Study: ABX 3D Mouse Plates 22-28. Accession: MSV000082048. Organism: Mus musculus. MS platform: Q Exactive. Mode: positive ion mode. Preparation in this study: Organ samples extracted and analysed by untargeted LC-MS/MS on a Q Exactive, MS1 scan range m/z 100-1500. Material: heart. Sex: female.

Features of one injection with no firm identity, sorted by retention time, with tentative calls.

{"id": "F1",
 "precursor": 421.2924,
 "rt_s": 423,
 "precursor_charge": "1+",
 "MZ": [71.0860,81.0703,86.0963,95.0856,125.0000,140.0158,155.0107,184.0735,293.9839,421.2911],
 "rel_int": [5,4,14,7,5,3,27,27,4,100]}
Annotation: Small ions: 95.0856 C7H11+, 86.0963 C5H12N+, 81.0703 C6H9+, 71.0860 C5H11+.

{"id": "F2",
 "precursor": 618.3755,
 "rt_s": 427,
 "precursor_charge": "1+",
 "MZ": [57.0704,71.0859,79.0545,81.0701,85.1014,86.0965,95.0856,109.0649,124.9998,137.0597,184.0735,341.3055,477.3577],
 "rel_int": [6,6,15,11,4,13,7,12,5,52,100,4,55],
 "annotation": ["C4H9+","C5H11+","C6H7+","C6H9+","C6H13+","C5H12N+","C7H11+","C7H9O+","C2H6O4P+","C8H9O2+","C5H15NO4P+","C21H41O3+","C29H49O5+ loss of C2H8NO4P"]}
Annotation: Tentative composition C31H57NO9P+. Likely class: Glycerophospholipids.

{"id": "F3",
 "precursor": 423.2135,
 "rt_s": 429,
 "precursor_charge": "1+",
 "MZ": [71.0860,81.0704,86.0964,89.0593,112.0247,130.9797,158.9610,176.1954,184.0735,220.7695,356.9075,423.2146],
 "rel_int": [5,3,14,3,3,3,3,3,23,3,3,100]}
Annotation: Small ions: 89.0593 C4H9O2+, 86.0964 C5H12N+, 81.0704 C6H9+, 71.0860 C5H11+.

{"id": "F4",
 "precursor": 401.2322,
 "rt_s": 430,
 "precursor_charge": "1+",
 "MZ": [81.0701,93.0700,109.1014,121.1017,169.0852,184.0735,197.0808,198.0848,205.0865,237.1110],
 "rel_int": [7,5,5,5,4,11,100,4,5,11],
 "annotation": ["C6H9+","C7H9+","C8H13+","C9H13+","C9H13O3+","C9H12O4+•","C10H13O4+","","C12H13O3+ loss of C12H20O2",""]}
Annotation: Tentative composition C24H33O5+.

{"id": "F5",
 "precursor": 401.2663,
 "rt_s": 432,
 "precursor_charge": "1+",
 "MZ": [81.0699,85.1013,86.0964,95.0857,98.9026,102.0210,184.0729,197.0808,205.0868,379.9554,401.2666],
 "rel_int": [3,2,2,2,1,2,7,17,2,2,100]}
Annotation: Small ions: 95.0857 C7H11+, 86.0964 C5H12N+, 85.1013 C6H13+, 81.0699 C6H9+. Tentative formulas, best first: C23H38NaO4+, score 0.32.

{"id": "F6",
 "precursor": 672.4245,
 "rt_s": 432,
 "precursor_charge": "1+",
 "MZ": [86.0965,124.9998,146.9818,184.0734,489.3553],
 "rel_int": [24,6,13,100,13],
 "annotation": ["C5H12N+","","C2H5NaO4P+","","C28H50NaO5+ loss of C5H14NO4P"]}
Annotation: Tentative composition C33H64NNaO9P+. Likely class: Glycerophospholipids.

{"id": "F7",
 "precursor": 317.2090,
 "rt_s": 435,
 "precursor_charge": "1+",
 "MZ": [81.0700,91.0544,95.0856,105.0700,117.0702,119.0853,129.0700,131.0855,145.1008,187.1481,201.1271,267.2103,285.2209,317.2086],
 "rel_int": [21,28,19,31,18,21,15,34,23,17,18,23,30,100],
 "annotation": ["C6H9+","C7H7+","C7H11+","C8H9+","C9H9+","C9H11+ loss of C9H19NaO3","C10H9+ loss of C8H21NaO3","C10H11+ loss of C8H19NaO3","C11H13+ loss of C7H17NaO3","C14H19+ loss of C4H11NaO3","","","","C18H30NaO3+ (precursor)"]}
Annotation: Tentative composition C18H30NaO3+. This scan alone may not settle the call.
Structure candidates for C18H30O3 [M+Na]+, most likely first: 26% NP-40, CC(C)(C)CC(C)(C)c1ccc(OCCOCCO)cc1; 5% juvenile hormone I, CCC(=CCCC(C)=CC(=O)OC)CCC1OC1(C)CC; 69% other

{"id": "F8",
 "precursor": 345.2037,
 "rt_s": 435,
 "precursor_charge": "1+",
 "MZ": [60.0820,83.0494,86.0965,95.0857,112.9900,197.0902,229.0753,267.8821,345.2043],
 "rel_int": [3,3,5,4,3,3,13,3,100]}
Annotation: Small ions: 95.0857 C7H11+, 86.0965 C5H12N+, 83.0494 C5H7O+. Possible markers: 86.0965 (leucine or isoleucine immonium).

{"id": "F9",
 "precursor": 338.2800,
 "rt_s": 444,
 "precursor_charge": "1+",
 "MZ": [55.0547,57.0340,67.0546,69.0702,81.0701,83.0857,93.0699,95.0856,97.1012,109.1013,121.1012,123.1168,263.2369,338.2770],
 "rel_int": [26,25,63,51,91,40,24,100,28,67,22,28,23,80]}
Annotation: Small ions: 123.1168 C9H15+, 121.1012 C9H13+, 109.1013 C8H13+, 97.1012 C7H13+, 95.0856 C7H11+, 93.0699 C7H9+, 83.0857 C6H11+, 81.0701 C6H9+, 69.0702 C5H9+, 67.0546 C5H7+, 57.0340 C3H5O+, 55.0547 C4H7+.

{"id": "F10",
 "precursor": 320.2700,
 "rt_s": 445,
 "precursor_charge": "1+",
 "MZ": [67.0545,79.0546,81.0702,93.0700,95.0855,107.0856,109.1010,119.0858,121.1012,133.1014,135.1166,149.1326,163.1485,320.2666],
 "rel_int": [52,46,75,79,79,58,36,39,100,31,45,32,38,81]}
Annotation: Small ions: 163.1485 C12H19+, 149.1326 C11H17+, 135.1166 C10H15+, 133.1014 C10H13+, 121.1012 C9H13+, 119.0858 C9H11+, 109.1010 C8H13+, 107.0856 C8H11+, 95.0855 C7H11+, 93.0700 C7H9+, 81.0702 C6H9+, 79.0546 C6H7+, 67.0545 C5H7+. Tentative formulas, best first: C19H34N3O+, score 0.45.

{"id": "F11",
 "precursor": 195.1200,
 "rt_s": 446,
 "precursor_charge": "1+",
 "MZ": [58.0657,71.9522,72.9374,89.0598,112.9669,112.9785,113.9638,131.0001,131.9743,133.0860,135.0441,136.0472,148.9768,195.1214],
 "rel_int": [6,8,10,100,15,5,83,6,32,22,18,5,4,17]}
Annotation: Unknown.

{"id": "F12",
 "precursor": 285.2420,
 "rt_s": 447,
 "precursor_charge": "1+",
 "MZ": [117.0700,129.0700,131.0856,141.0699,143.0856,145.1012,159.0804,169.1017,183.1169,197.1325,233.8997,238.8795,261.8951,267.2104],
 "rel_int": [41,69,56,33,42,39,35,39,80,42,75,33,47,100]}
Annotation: Tentative composition C17H33O3+. This scan alone may not settle the call.

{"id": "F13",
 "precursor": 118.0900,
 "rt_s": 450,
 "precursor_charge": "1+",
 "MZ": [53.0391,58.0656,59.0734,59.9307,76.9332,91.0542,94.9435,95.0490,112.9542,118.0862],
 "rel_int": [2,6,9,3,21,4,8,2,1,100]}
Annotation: No confident match or formula.

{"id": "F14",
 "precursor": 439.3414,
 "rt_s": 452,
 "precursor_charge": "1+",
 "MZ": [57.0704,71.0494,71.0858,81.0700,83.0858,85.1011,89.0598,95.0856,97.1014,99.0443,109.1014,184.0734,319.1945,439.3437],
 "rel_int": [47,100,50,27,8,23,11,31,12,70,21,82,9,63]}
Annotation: Small ions: 109.1014 C8H13+, 99.0443 C5H7O2+, 97.1014 C7H13+, 95.0856 C7H11+, 89.0598 C4H9O2+, 85.1011 C6H13+, 83.0858 C6H11+, 81.0700 C6H9+, 71.0858 C5H11+, 71.0494 C4H7O+, 57.0704 C4H9+.

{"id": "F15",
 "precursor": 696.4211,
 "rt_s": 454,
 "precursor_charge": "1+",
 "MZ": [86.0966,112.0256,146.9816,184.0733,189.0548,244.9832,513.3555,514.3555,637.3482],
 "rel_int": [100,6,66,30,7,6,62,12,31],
 "annotation": ["C5H12N+","","C2H5NaO4P+","","C11H9O3+","C6H7NaO7P+","","","C32H55NaO9P+ loss of C3H9N"]}
Annotation: Tentative composition C35H64NNaO9P+.

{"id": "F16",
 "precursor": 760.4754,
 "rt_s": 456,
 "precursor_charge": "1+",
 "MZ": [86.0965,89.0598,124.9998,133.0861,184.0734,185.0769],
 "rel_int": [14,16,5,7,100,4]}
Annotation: Small ions: 133.0861 C6H13O3+, 89.0598 C4H9O2+, 86.0965 C5H12N+. Possible markers: 89.0598 (polyethylene glycol unit).

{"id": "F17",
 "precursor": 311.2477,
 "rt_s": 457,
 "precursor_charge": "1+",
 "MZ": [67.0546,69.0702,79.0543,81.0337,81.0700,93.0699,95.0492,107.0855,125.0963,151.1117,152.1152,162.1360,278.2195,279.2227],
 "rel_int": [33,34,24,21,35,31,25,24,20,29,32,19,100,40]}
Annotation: Small ions: 107.0855 C8H11+, 95.0492 C6H7O+, 93.0699 C7H9+, 81.0700 C6H9+, 81.0337 C5H5O+, 79.0543 C6H7+, 69.0702 C5H9+, 67.0546 C5H7+.

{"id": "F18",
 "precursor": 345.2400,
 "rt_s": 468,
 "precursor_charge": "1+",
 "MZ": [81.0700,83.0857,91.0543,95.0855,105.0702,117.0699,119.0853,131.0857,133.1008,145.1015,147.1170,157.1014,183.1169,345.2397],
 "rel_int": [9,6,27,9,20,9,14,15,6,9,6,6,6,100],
 "annotation": ["C6H9+","C6H11+","C7H7+","C7H11+","C8H9+","C9H9+","C9H11+","C10H11+","C10H13+","C11H13+","C11H15+ loss of C9H19NaO3","C12H13+ loss of C8H21NaO3","C14H15+ loss of C6H19NaO3","C20H34NaO3+ (precursor)"]}
Annotation: Tentative composition C20H34NaO3+. This ion alone may not settle the call.

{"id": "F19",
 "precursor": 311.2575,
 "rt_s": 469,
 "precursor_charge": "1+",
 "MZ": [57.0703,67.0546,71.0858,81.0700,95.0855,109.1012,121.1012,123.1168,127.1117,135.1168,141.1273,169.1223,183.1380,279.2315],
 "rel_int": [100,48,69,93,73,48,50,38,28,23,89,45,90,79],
 "annotation": ["C4H9+","C5H7+","C5H11+","C6H9+","C7H11+","C8H13+","C9H13+ loss of C10H22O3","C9H15+ loss of C10H20O3","C8H15O+ loss of C11H20O2","C10H15+ loss of C9H20O3","C9H17O+ loss of C10H18O2","C10H17O2+ loss of C9H18O","C11H19O2+ loss of C8H16O","C18H31O2+ loss of CH4O"]}
Annotation: Likely formula C19H34O3 ([M+H]+, ion C19H35O3+).

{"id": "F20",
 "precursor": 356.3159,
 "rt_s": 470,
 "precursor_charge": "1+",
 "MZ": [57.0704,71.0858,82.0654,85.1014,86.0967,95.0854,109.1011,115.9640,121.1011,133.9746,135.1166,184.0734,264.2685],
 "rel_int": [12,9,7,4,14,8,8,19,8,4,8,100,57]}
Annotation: Small ions: 135.1166 C10H15+, 121.1011 C9H13+, 109.1011 C8H13+, 95.0854 C7H11+, 86.0967 C5H12N+, 82.0654 C5H8N+, 71.0858 C5H11+, 57.0704 C4H9+.

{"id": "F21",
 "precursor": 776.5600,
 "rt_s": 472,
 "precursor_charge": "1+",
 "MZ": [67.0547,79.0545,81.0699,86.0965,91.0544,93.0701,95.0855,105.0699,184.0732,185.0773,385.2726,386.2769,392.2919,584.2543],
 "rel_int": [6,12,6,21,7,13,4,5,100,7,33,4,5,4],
 "annotation": ["C5H7+","C6H7+","C6H9+","C5H12N+","C7H7+","C7H9+","C7H11+","C8H9+","C5H15NO4P+","","","","C20H43NO4P+",""]}
Annotation: Tentative composition C45H79NO7P+. Likely class: Glycerophospholipids.

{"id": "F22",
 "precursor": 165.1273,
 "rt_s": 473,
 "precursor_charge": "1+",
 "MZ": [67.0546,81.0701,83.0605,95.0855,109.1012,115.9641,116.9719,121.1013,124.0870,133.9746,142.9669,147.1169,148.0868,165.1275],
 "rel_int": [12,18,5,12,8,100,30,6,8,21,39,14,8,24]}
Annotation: Tentative composition C11H17O+. Possibly formed in the source. Some main peaks are unassigned, so the spectrum may be mixed.

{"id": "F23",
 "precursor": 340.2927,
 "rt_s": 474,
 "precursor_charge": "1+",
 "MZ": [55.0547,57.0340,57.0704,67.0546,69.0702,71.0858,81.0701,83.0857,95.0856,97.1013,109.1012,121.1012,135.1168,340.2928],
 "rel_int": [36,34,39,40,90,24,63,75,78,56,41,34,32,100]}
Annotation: Likely the lipid MG 18:1 (C21H40O4, [M+H-H2O]+). What was isolated is the M+1 isotope of that ion.

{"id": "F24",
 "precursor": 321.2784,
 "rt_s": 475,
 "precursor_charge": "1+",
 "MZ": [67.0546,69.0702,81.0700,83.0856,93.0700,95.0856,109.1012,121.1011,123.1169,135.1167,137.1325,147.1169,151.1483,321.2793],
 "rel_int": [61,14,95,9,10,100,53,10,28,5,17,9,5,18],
 "annotation": ["C5H7+","C5H9+","C6H9+","C6H11+","C7H9+","C7H11+","C8H13+","C9H13+","C9H15+ loss of C12H22O2","C10H15+ loss of C11H22O2","C10H17+ loss of C11H20O2","C11H15+ loss of C10H22O2","C11H19+ loss of C10H18O2","C21H37O2+ (precursor)"]}
Annotation: A weak lead: FA 20:2;O methyl ester, C21H38O3, [M+H-H2O]+.

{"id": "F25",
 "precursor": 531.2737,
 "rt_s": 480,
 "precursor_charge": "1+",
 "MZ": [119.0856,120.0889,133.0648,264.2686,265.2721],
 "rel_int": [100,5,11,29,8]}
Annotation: Small ions: 119.0856 C9H11+. Tentative formulas, best first: C25H43N2O8S+, score 0.09.

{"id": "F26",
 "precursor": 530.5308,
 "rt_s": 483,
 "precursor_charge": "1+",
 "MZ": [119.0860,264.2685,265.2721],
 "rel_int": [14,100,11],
 "annotation": ["C9H11+","C18H34N+",""]}
Annotation: Tentative composition C36H68NO+.

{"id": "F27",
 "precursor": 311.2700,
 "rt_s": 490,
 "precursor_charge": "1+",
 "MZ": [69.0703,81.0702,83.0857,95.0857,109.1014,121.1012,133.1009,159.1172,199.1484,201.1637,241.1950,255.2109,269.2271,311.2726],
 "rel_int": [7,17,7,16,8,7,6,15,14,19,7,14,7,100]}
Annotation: Small ions: 133.1009 C10H13+, 121.1012 C9H13+, 109.1014 C8H13+, 95.0857 C7H11+, 83.0857 C6H11+, 81.0702 C6H9+, 69.0703 C5H9+.

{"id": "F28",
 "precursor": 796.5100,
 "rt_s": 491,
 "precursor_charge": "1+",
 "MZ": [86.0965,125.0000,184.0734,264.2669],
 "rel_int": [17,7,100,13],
 "annotation": ["C5H12N+","C2H6O4P+","C5H15NO4P+",""]}
Annotation: Composition C43H75NO10P+; not identified further. Likely class: Glycerophospholipids. This scan alone may not settle the call.

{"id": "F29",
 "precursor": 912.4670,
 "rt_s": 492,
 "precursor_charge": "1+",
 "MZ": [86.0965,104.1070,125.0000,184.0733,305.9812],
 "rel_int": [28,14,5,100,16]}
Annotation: Small ions: 104.1070 C5H14NO+, 86.0965 C5H12N+.
